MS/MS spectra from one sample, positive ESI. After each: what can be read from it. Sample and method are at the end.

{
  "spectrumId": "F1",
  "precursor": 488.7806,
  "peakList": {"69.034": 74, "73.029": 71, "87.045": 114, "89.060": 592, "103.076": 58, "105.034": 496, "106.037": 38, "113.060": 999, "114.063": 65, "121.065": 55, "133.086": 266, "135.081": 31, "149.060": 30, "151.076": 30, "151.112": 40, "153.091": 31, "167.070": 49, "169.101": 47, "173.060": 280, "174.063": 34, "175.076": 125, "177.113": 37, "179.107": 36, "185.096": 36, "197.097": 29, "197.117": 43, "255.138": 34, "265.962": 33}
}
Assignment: Low-mass fragments fit 89.060 C4H9O2+, 87.045 C4H7O2+, 73.029 C3H5O2+. Commonly read as 89.060 (polyethylene glycol unit), though other structures fit. Elutes at 17.3 min.

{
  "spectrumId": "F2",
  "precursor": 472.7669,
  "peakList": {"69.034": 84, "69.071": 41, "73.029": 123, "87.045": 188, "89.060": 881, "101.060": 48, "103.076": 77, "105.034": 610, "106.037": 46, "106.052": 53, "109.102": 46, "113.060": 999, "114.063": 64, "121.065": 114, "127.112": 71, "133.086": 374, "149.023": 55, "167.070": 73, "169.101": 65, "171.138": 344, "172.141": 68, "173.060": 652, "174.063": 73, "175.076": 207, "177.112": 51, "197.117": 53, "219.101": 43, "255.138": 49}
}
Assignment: Low-mass fragments fit 89.060 C4H9O2+, 87.045 C4H7O2+, 73.029 C3H5O2+. Commonly read as 89.060 (polyethylene glycol unit), though other structures fit. Elutes at 17.4 min.

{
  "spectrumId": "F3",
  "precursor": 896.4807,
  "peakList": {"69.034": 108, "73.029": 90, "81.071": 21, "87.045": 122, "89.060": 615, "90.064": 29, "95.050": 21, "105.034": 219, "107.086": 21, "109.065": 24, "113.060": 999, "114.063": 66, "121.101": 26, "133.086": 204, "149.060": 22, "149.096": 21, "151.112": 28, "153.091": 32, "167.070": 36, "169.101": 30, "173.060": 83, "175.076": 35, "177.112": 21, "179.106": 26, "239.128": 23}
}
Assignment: Low-mass fragments fit 89.060 C4H9O2+, 87.045 C4H7O2+, 73.029 C3H5O2+. Commonly read as 89.060 (polyethylene glycol unit), though other structures fit. Elutes at 17.4 min.

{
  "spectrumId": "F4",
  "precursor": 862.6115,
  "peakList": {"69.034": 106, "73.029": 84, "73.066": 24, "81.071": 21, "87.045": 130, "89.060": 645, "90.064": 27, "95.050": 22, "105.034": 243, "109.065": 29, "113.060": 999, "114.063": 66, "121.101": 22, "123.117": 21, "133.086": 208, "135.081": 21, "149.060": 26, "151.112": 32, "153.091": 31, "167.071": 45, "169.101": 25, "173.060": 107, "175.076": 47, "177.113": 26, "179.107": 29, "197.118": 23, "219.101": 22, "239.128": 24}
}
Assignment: Low-mass fragments fit 89.060 C4H9O2+, 87.045 C4H7O2+, 73.029 C3H5O2+. Commonly read as 89.060 (polyethylene glycol unit), though other structures fit. Elutes at 17.4 min.

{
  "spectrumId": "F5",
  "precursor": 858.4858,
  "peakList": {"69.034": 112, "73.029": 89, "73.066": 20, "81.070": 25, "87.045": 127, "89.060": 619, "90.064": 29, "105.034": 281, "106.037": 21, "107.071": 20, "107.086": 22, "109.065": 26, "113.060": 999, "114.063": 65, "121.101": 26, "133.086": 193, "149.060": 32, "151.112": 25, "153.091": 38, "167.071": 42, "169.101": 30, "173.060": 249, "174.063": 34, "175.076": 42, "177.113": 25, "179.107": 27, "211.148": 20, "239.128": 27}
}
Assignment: Low-mass fragments fit 89.060 C4H9O2+, 87.045 C4H7O2+, 73.029 C3H5O2+. Commonly read as 89.060 (polyethylene glycol unit), though other structures fit. Elutes at 17.4 min.

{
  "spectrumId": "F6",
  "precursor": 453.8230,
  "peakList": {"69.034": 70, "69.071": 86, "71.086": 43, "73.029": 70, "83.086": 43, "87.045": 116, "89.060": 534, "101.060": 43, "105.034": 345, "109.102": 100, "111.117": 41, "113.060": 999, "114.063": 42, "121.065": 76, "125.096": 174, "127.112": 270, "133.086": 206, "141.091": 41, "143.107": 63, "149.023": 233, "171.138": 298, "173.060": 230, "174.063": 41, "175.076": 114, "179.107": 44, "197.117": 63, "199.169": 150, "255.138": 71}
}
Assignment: Low-mass fragments fit 89.060 C4H9O2+, 87.045 C4H7O2+, 73.029 C3H5O2+, 69.071 C5H9+. Commonly read as 89.060 (polyethylene glycol unit), though other structures fit. Elutes at 17.4 min.

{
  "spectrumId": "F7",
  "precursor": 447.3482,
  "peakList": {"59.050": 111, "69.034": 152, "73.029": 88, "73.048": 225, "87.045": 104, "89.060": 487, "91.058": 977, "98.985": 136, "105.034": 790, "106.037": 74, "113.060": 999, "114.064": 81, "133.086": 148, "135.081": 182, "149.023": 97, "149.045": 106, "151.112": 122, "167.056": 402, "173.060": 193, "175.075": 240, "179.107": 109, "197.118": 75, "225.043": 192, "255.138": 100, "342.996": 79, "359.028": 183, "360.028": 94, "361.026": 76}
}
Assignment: Low-mass fragments fit 89.060 C4H9O2+, 87.045 C4H7O2+, 73.029 C3H5O2+, 59.050 C3H7O+. Commonly read as 89.060 (polyethylene glycol unit), though other structures fit. Elutes at 17.4 min.

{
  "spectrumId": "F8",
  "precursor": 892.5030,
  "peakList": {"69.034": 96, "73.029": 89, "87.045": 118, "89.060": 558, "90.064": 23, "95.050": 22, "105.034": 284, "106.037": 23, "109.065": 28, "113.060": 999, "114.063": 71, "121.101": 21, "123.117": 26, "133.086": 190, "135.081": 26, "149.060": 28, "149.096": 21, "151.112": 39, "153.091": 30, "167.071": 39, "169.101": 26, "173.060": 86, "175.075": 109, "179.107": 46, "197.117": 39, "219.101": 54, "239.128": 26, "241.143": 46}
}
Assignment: Low-mass fragments fit 89.060 C4H9O2+, 87.045 C4H7O2+, 73.029 C3H5O2+. Commonly read as 89.060 (polyethylene glycol unit), though other structures fit. Elutes at 17.4 min.

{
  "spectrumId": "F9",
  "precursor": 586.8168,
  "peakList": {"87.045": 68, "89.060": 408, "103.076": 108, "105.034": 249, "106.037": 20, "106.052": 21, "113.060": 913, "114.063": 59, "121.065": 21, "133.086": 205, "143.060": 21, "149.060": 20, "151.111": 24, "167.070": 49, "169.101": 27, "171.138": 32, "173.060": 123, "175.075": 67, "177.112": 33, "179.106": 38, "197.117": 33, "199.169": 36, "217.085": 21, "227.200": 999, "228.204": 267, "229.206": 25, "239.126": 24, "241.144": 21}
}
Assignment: Low-mass fragments fit 89.060 C4H9O2+, 87.045 C4H7O2+. Commonly read as 89.060 (polyethylene glycol unit), though other structures fit. Elutes at 17.4 min.

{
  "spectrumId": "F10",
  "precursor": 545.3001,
  "peakList": {"87.045": [82, "C4H7O2+"], "89.060": [534, "C4H9O2+"], "90.064": 22, "95.050": 20, "105.034": [301, "C7H5O+"], "106.037": 23, "106.052": 32, "113.060": [999, "C6H9O2+"], "114.063": 65, "121.065": 20, "121.101": 20, "133.086": 237, "143.060": 22, "149.060": 25, "151.075": 22, "151.112": 30, "153.091": 21, "167.070": [57, "C9H11O3+"], "169.101": 33, "173.060": 117, "175.075": [98, "C11H11O2+"], "177.113": 38, "179.106": 31, "185.096": 22, "197.096": 20, "197.117": 32, "239.127": 27, "241.142": 21}
}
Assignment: Best ion formula, uncertain: C22H41N8O8+. The call may need more than this one scan. Confidence 0.52. Elutes at 17.4 min.

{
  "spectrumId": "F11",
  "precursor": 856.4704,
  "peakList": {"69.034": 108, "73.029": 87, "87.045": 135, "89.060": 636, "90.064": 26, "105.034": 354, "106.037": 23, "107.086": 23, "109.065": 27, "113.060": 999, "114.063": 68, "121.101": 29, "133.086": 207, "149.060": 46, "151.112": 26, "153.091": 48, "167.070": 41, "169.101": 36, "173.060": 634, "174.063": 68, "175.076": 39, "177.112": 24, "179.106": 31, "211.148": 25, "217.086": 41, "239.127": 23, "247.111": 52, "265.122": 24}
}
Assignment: Low-mass fragments fit 89.060 C4H9O2+, 87.045 C4H7O2+, 73.029 C3H5O2+. Commonly read as 89.060 (polyethylene glycol unit), though other structures fit. Elutes at 17.4 min.

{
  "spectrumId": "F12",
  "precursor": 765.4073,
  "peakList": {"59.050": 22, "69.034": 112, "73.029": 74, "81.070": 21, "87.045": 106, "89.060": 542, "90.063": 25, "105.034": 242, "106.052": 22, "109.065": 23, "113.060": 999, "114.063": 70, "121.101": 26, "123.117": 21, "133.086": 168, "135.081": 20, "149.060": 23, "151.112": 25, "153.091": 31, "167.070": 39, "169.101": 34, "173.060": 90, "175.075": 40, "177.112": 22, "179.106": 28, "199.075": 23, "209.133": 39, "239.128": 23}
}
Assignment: Low-mass fragments fit 89.060 C4H9O2+, 87.045 C4H7O2+, 73.029 C3H5O2+. Commonly read as 89.060 (polyethylene glycol unit), though other structures fit. Elutes at 17.4 min.

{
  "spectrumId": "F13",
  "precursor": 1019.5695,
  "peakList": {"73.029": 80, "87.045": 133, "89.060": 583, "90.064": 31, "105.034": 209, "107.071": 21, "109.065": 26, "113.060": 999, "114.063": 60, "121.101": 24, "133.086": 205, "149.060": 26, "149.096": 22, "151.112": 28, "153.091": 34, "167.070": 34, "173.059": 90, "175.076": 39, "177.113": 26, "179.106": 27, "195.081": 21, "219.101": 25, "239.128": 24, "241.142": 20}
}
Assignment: Low-mass fragments fit 89.060 C4H9O2+, 87.045 C4H7O2+, 73.029 C3H5O2+. Commonly read as 89.060 (polyethylene glycol unit), though other structures fit. Elutes at 17.4 min.

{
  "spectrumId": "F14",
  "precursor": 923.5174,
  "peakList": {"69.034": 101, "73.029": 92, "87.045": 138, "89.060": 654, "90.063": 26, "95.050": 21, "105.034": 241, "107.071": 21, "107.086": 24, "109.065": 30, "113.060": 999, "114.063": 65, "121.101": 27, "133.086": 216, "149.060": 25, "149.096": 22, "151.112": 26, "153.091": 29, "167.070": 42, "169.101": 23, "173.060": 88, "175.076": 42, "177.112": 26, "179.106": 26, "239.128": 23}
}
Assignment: Low-mass fragments fit 89.060 C4H9O2+, 87.045 C4H7O2+, 73.029 C3H5O2+. Commonly read as 89.060 (polyethylene glycol unit), though other structures fit. Elutes at 17.4 min.

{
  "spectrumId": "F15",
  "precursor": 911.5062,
  "peakList": {"69.034": [98, "C4H5O+"], "73.029": [87, "C3H5O2+"], "87.045": [122, "C4H7O2+"], "89.060": [621, "C4H9O2+"], "90.064": 30, "95.050": 26, "105.034": [235, "C7H5O+"], "107.071": 20, "107.086": 22, "109.065": 25, "113.060": [999, "C6H9O2+"], "114.063": 66, "121.101": 27, "123.117": 21, "133.086": 211, "135.081": 20, "149.060": 26, "149.096": 22, "151.112": 25, "153.091": 32, "167.071": [42, "C9H11O3+"], "169.101": 28, "173.060": 93, "175.076": [42, "C11H11O2+"], "177.112": 27, "179.106": 30, "195.081": 20, "239.128": 28}
}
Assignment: Best ion formula, uncertain: C46H75N2O16+. This ion alone may not settle the call. Confidence 0.71. Elutes at 17.4 min.

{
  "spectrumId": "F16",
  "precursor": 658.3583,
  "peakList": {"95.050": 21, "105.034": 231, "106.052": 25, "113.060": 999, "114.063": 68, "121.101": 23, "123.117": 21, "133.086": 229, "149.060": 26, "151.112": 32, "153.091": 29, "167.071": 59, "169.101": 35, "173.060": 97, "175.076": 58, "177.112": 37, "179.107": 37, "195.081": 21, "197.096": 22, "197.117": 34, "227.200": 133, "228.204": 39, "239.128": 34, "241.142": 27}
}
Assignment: Candidate ion formulas, none certain: C36H52NO10+ (score 0.16, explains 89%). Elutes at 17.5 min.

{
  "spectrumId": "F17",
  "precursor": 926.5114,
  "peakList": {"69.034": [109, "C4H5O+"], "73.029": [87, "C3H5O2+"], "81.071": 20, "87.045": [136, "C4H7O2+"], "89.060": [631, "C4H9O2+"], "90.064": 30, "95.050": 27, "105.034": [229, "C7H5O+"], "107.086": 22, "109.065": 27, "113.060": [999, "C6H9O2+"], "114.063": 69, "121.101": 28, "123.117": 24, "133.086": 209, "149.060": 23, "149.096": 22, "151.112": 26, "153.091": 30, "167.071": 39, "169.101": 27, "173.060": 97, "175.075": 30, "177.112": 26, "179.107": 29, "239.128": 32}
}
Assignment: Best ion formula, uncertain: C47H76NO17+. Confidence 0.53. Elutes at 17.5 min.

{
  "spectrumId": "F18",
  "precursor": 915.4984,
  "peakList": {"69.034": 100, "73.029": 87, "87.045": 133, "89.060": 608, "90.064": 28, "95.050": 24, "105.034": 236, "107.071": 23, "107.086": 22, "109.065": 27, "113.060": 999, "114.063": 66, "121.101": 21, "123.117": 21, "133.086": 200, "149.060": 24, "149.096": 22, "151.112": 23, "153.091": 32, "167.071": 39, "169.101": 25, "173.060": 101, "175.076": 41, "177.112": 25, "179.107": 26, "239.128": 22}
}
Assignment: Low-mass fragments fit 89.060 C4H9O2+, 87.045 C4H7O2+, 73.029 C3H5O2+. Commonly read as 89.060 (polyethylene glycol unit), though other structures fit. Elutes at 17.5 min.

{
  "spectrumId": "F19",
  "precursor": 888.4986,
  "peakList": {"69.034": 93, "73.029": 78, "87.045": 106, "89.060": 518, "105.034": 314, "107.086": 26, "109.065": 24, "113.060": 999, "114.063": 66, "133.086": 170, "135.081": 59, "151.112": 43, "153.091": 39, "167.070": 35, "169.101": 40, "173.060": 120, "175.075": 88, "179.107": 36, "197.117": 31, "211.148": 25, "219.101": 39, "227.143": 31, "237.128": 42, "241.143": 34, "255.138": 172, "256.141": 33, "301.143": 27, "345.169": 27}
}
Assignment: Low-mass fragments fit 89.060 C4H9O2+, 87.045 C4H7O2+, 73.029 C3H5O2+. Commonly read as 89.060 (polyethylene glycol unit), though other structures fit. Elutes at 17.5 min.

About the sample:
Organism: Theonella swinhoei
MS platform: Q Exactive
Strain: yellow chemotype
Study: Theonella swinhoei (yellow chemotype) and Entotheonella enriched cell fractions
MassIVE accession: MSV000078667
